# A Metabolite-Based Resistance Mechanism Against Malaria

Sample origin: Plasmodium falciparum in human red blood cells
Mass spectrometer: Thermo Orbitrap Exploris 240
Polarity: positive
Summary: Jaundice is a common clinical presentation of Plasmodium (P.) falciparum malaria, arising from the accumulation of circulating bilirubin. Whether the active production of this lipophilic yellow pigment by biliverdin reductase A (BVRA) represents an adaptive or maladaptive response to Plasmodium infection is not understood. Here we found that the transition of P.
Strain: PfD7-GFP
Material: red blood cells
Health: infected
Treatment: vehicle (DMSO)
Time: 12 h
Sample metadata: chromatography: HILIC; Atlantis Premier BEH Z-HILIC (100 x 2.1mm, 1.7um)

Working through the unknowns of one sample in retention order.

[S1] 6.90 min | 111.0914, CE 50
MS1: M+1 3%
- Weak (<25%): 70.065 [C4H8N+], 58.982, 77.574, 61.819, 62.099, 40.723, 53.395, 41.544
- Strong (>25%): 111.091 [C6H11N2+ (precursor)]
Composition C6H11N2+; not identified further. A better scan would help confirm this. (p = 0.97)

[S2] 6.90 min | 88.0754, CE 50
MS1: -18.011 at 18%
- Weak (<25%): 47.081, 60.176
- Strong (>25%): 88.076 [C4H10NO+ (precursor)], 70.065 [C4H8N+], 43.018 [C2H3O+]
Composition C4H10NO+; not identified further. Possibly formed in the source. (p = 1.00)

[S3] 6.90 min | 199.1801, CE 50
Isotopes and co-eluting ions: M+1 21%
- Weak (<25%): 51.895, 59.945
- Strong (>25%): 74.096 [C4H12N+], 100.076 [C5H10NO+], 61.979
Ion C11H23N2O+, likely [M+H]+ of C11H22N2O; structure open. (p = 0.81).
Possible structures for C11H22N2O [M+H]+ (probability): 3-cyclohexyl-1,1-diethylurea, CCN(CC)C(=O)NC1CCCCC1 37% | something else 63%

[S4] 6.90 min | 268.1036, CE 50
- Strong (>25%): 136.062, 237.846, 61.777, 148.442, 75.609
Composition C10H14N5O4+; not identified further. A better scan would help confirm this. Some main peaks are unassigned, so the spectrum may be mixed.

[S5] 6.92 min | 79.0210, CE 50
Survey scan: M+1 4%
- Weak (<25%): 61.011 [C2H5S+], 70.069, 41.011, 60.936
- Strong (>25%): 79.021 [C2H7OS+ (precursor)], 63.998
Ion C2H7OS+, likely [M+H]+ of C2H6OS; structure open. (p = 0.74).
Possible structures for C2H6OS [M+H]+ (probability): Dimethyl sulfoxide, C[S+](C)[O-] 10% | 1-sulfanylethanol, CC(O)S 5% | 2-Mercaptoethanol, OCCS 4% | something else 81%

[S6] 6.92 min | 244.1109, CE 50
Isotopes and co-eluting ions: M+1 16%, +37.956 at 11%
- Weak (<25%): 101.339, 50.540, 54.318, 104.674
- Strong (>25%): 141.048 [C6H9N2S+], 60.081 [C3H10N+], 200.121 [C9H18N3S+]
Best ion formula, uncertain: C10H18N3O2S+. (p = 0.60).
Possible structures for C10H17N3O2S [M+H]+ (probability): S-methyl-ergothioneine, CSc1ncc(CC(C(=O)[O-])[N+](C)(C)C)[nH]1 41% | something else 59%

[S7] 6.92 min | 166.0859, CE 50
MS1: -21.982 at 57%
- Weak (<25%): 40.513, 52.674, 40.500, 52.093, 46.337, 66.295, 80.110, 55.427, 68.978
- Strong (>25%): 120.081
Ion C9H12NO2+, likely [M+H]+ of C9H11NO2; structure open. Some main peaks are unassigned, so the spectrum may be mixed.

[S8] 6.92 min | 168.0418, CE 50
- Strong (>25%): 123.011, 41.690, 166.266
Composition C6H11KNO2+; not identified further. This ion alone may not settle the call. The spectrum may be mixed.

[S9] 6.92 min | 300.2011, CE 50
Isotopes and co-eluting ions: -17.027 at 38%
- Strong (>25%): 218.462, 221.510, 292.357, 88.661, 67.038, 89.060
Best ion formula, uncertain: C12H30NO7+. This ion alone may not settle the call. Some main peaks are unassigned, so the spectrum may be mixed.

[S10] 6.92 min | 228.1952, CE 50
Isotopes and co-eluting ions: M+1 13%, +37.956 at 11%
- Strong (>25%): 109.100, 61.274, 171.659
Composition C13H26NO2+; not identified further. A better scan would help confirm this. Some main peaks are unassigned, so the spectrum may be mixed.

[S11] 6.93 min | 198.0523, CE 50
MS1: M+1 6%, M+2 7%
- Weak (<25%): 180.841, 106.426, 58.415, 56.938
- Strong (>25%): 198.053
Composition C7H13KNO3+; not identified further. This ion alone may not settle the call.

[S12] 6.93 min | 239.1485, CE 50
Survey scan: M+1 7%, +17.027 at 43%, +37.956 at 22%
- Weak (<25%): 85.768, 70.370, 62.939
- Strong (>25%): 89.060 [C4H9O2+], 209.804
[M+H]+ of C10H22O6; best candidate, uncertain: pentaethylene glycol, OCCOCCOCCOCCOCCO. (p = 0.52).
Possible structures for C10H22O6 [M+H]+ (probability): pentaethylene glycol, OCCOCCOCCOCCOCCO 52% | something else 48%

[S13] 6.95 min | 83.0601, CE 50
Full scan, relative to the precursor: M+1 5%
- Weak (<25%): 83.060 [C4H7N2+ (precursor)]
- Strong (>25%): 42.034 [C2H4N+]
Composition C4H7N2+; not identified further. A better scan would help confirm this. (p = 0.98)

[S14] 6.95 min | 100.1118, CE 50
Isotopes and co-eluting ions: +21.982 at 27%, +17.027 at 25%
- Weak (<25%): 56.050 [C3H6N+], 55.054 [C4H7+]
- Strong (>25%): 100.112 [C6H14N+ (precursor)], 83.085 [C6H11+]
[M+H]+ of C6H13N; best candidate, uncertain: Cyclohexylamine, NC1CCCCC1. Likely class: Organonitrogen compounds. (p = 0.59).
Possible structures for C6H13N [M+H]+ (probability): Cyclohexylamine, NC1CCCCC1 59% | something else 41%

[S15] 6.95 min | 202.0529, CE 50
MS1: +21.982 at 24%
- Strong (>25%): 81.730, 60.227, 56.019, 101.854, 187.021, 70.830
Composition C8H12NO3S+; not identified further. A better scan would help confirm this. Some main peaks are unassigned, so the spectrum may be mixed.

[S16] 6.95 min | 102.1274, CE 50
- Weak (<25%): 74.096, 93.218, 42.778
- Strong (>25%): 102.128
Composition C6H16N+; not identified further. A better scan would help confirm this.
